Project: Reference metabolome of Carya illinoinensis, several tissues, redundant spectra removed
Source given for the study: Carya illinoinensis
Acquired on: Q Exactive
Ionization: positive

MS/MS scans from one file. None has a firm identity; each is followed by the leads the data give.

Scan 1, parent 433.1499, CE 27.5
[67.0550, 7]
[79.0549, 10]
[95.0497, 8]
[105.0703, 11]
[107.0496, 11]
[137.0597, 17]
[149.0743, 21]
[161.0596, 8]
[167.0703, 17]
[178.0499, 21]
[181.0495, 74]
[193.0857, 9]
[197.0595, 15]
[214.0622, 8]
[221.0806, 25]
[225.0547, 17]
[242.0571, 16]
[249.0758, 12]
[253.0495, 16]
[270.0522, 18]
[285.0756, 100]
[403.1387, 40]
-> Low-mass fragments fit 137.0597 C8H9O2+, 107.0496 C7H7O+, 105.0703 C8H9+, 95.0497 C6H7O+. Tentative formulas, best first: C22H25O9+, score 0.40.

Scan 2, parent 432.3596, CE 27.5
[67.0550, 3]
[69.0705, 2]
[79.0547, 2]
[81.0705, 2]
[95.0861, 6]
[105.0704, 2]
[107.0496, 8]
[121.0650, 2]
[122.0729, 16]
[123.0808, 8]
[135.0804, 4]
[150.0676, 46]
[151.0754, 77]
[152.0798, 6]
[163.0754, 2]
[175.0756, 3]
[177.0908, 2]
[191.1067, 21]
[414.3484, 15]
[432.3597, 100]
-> Low-mass fragments fit 135.0804 C9H11O+, 123.0808 C8H11O+, 107.0496 C7H7O+, 95.0861 C7H11+. Tentative formulas, best first: C24H51NO3P+, score 0.24.

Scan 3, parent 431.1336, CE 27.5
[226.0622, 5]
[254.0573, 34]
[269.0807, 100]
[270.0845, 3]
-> Precursor loses C6H10O5 to 269.0807. Tentatively Ononin, COc1ccc(-c2coc3cc(OC4OC(CO)C(O)C(O)C4O)ccc3c2=O)cc1 or a related isomer (C22H22O9, [M+H]+). Likely class: Isoflavonoids. Estimated probability 0.58.
Ranked candidates for C22H22O9 [M+H]+: Ononin, COc1ccc(-c2coc3cc(OC4OC(CO)C(O)C(O)C4O)ccc3c2=O)cc1 0.58 | something else 0.42

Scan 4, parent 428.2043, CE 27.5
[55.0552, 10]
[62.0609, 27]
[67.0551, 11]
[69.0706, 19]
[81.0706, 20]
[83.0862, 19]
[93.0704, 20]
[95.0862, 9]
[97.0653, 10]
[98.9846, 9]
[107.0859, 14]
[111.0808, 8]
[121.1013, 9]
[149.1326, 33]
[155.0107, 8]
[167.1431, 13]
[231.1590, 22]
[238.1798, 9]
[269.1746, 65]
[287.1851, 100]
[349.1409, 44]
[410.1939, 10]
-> Precursor loses H2O to 410.1939, C2H8NO4P to 287.1851. Tentative formulas, best first: C17H35NO9P+, score 0.70; C22H31NNaO6+, score 0.28. Top candidate: [M+H]+ of C17H34NO9P. Under C17H35NO9P+: fragment formulas: 349.1409 C15H26O7P+, 287.1851 C15H27O5+, 269.1746 C15H25O4+, 231.1590 C12H23O4+, 149.1326 C11H17+, 62.0609 C2H8NO+.

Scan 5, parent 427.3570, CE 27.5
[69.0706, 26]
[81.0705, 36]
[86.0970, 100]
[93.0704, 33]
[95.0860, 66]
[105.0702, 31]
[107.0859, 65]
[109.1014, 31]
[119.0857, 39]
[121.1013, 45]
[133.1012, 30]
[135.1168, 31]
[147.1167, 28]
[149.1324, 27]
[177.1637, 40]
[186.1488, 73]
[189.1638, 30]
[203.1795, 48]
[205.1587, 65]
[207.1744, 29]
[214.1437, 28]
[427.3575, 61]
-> Low-mass fragments fit 135.1168 C10H15+, 121.1013 C9H13+, 119.0857 C9H11+, 109.1014 C8H13+, 107.0859 C8H11+, 95.0860 C7H11+, 93.0704 C7H9+, 86.0970 C5H12N+. Possible markers: 86.0970 (leucine or isoleucine immonium).

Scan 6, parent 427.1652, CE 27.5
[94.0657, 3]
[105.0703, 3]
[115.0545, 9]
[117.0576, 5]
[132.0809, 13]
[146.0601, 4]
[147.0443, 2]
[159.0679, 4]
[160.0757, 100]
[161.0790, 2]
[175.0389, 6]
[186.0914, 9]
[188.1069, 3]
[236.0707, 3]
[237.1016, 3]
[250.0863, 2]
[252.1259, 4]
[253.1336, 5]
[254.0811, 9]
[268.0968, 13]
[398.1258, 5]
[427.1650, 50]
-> Fragments: 268.0968 C16H14NO3+, 254.0811 C15H12NO3+, 160.0757 C10H10NO+, 132.0809 C9H10N+. Tentative composition C26H23N2O4+. Estimated probability 0.53.

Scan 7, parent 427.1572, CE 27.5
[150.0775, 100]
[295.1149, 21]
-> Precursor loses C5H8O4 to 295.1149. [M+H]+ of C16H22N6O8; best candidate, uncertain: CC(O)C(NC(=O)N(C)c1ncnc2c1ncn2C1OC(CO)C(O)C1O)C(=O)O. Estimated probability 0.51.
Ranked candidates for C16H22N6O8 [M+H]+: CC(O)C(NC(=O)N(C)c1ncnc2c1ncn2C1OC(CO)C(O)C1O)C(=O)O 0.51 | CN(C(=O)NC1OCC(O)C1O)c1ncnc2c1ncn2C1OC(CO)C(O)C1O 0.03 | something else 0.46

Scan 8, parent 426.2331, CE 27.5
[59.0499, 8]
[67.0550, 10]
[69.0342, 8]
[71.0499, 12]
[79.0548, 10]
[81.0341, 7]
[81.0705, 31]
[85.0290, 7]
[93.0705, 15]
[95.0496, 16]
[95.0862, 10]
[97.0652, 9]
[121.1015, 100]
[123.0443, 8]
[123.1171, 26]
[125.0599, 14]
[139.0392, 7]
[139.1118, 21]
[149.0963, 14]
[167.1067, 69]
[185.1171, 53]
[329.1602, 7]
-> Tentative composition C18H36NO10+. Estimated probability 0.53.
